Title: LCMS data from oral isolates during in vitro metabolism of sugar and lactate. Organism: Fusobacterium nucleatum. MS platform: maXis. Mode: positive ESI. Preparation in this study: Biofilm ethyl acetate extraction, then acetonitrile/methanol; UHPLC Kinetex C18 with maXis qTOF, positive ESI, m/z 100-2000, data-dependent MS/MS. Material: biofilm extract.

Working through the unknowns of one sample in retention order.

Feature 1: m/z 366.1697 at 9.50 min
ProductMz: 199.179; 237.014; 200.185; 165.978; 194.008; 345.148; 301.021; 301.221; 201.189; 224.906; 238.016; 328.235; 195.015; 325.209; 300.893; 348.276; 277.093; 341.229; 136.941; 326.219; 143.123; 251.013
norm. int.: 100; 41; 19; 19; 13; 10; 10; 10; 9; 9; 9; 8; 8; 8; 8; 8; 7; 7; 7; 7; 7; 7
label: C11H23N2O+; C10H9N2OS2+; -; C7H4NS2+; -; -; -; -; -; -; -; -; -; -; -; -; -; -; -; -; -; -
ID: C18H28N3OS2+; most likely C18H27N3OS2 as [M+H]+. No structure assigned. This scan alone may not settle the call.

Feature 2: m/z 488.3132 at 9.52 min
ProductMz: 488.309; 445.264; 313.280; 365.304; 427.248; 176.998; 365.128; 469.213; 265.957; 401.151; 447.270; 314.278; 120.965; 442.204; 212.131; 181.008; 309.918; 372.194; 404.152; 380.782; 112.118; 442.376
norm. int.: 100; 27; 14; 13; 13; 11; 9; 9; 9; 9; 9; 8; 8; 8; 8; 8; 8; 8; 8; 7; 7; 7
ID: Ion formula C23H48NNaO6P+; adduct and structure open. This scan alone may not settle the call.

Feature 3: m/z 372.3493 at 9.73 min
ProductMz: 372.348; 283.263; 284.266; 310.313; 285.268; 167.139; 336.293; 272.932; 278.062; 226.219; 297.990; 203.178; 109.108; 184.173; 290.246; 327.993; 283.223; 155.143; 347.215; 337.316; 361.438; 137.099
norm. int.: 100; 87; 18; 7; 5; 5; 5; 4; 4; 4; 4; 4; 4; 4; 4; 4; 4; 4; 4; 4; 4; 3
label: C22H46NO3+ (precursor); C18H35O2+ (loss of C4H11NO); -; C20H40NO+ (loss of C2H6O2); -; -; -; -; -; C14H28NO+; -; C15H23+; -; -; -; -; -; C10H19O+; -; -; -; -
ID: Ion formula probably C22H46NO3+.

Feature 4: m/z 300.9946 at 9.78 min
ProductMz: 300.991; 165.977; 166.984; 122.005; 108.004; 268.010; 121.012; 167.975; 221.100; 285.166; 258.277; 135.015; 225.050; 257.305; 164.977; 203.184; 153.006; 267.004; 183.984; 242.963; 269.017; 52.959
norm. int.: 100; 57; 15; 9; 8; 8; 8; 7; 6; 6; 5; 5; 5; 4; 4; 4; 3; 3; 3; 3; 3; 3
label: C14H9N2S3+ (precursor); C7H4NS2+; -; C6H4NS+; -; -; C7H5S+; -; -; -; -; -; C13H9N2S+ (loss of CS2); -; -; -; -; -; -; -; C14H9N2S2+ (loss of S); -
ID: C14H9N2S3+; most likely C14H8N2S3 as [M+H]+. No structure assigned.
Possible structures for C14H8N2S3 [M+H]+ (probability): 0.10 2-(1,3-benzothiazol-2-ylsulfanyl)-1,3-benzothiazole, c1ccc2sc(Sc3nc4ccccc4s3)nc2c1 | 0.90 none of these

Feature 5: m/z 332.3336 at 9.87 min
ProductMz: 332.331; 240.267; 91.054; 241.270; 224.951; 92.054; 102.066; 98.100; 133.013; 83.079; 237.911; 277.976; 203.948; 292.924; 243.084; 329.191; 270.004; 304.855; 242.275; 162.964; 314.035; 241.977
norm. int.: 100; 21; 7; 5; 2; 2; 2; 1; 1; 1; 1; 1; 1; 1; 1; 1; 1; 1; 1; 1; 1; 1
label: C23H42N+ (precursor); C16H34N+ (loss of C7H8); C7H7+; -; -; -; -; -; -; -; -; -; -; -; -; -; -; -; -; -; -; -
ID: Benzyl-dimethyl-tetradecylammonium, CCCCCCCCCCCCCC[N+](C)(C)Cc1ccccc1 or a close isomer (C23H42N, [M]+). This scan alone may not settle the call.
Possible structures (probability): 0.35 Benzyl-dimethyl-tetradecylammonium, CCCCCCCCCCCCCC[N+](C)(C)Cc1ccccc1 as [M]+ | 0.05 N-benzylhexadecan-1-amine, CCCCCCCCCCCCCCCCNCc1ccccc1 as [M+H]+ | 0.05 Piptamine(antibiotic), CCCCCCCCCCCCCCCN(C)Cc1ccccc1 as [M+H]+ | 0.55 none of these

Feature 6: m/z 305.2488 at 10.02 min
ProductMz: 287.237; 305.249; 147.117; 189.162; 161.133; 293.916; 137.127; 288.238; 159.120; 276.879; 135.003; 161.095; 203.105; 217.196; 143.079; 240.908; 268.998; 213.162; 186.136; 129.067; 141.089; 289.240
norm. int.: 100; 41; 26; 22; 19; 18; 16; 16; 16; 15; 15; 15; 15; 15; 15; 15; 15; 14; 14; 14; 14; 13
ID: Ion formula C20H33O2+; adduct and structure open.

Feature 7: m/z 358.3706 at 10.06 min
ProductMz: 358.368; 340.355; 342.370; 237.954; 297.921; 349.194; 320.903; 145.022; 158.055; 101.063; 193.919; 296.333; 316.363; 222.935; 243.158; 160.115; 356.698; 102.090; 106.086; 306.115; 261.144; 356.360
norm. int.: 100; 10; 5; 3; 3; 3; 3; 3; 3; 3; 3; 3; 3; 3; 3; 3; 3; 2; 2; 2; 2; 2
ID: Ion formula probably C22H48NO2+.

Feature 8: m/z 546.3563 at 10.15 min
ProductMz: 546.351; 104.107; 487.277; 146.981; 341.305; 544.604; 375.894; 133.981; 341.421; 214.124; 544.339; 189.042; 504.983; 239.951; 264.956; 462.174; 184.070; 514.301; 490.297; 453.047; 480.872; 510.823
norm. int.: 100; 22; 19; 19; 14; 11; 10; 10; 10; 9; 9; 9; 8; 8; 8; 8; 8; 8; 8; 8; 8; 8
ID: Ion formula C26H54NNaO7P+; adduct and structure open. This scan alone may not settle the call.

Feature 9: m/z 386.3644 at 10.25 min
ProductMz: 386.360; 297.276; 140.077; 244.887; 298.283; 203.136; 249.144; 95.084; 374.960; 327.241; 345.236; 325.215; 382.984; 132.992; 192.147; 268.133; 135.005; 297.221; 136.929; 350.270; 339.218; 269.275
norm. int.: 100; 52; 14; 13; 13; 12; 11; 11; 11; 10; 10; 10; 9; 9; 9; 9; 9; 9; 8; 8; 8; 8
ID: Ion formula probably C23H48NO3+.

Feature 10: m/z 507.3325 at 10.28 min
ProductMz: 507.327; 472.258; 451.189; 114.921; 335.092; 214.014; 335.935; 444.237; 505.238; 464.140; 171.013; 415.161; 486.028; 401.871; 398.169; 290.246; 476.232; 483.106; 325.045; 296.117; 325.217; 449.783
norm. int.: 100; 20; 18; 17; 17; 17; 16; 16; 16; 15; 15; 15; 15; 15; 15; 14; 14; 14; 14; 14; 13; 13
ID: Ion formula probably C29H47O7+. This scan alone may not settle the call. Much of the strong signal is not assigned to this ion.

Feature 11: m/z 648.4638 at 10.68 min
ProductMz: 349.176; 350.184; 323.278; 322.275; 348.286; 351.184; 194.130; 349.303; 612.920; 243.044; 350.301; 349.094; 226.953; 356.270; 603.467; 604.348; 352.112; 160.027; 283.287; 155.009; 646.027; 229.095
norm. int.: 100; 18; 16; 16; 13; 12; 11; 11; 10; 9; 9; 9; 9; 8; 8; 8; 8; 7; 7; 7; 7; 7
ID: Candidate ion formulas, none certain: C34H67NO8P+, score 0.19.

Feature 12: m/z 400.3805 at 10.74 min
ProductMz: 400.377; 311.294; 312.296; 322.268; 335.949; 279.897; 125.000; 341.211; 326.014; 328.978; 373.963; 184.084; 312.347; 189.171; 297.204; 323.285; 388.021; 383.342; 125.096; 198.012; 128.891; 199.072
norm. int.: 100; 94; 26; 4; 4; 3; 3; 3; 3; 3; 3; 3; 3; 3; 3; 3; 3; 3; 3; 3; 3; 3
label: C24H50NO3+ (precursor); C20H39O2+ (loss of C4H11NO); -; -; -; -; -; -; -; -; -; -; -; -; -; -; -; -; -; -; -; -
ID: Ion formula probably C24H50NO3+. This scan alone may not settle the call.

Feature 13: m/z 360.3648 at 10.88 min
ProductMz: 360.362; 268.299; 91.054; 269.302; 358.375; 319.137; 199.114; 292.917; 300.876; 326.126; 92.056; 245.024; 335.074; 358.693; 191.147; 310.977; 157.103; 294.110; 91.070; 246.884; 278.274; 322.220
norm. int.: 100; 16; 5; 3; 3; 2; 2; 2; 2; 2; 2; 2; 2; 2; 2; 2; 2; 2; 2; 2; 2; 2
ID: Tentatively Cetalkonium, CCCCCCCCCCCCCCCC[N+](C)(C)Cc1ccccc1 or a related isomer (C25H46N, [M]+).

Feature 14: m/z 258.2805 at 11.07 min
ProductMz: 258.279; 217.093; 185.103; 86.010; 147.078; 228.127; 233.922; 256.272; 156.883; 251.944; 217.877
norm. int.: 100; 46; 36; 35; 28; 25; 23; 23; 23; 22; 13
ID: Ion formula probably C16H36NO+. This scan alone may not settle the call. Much of the strong signal is not assigned to this ion.

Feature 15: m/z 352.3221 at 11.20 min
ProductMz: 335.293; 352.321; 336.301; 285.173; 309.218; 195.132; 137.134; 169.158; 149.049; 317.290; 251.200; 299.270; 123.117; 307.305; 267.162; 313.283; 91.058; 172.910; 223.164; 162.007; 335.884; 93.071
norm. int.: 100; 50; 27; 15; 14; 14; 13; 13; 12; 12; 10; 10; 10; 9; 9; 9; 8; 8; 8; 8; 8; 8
label: C22H39O2+ (loss of NH3); C22H42NO2+ (precursor); -; -; -; -; C10H17+; C11H21O+; -; -; C16H27O2+; C22H35+ (loss of 2 H2O + NH3); C9H15+; -; -; -; -; -; -; -; -; C7H9+
ID: Ion formula probably C22H42NO2+.
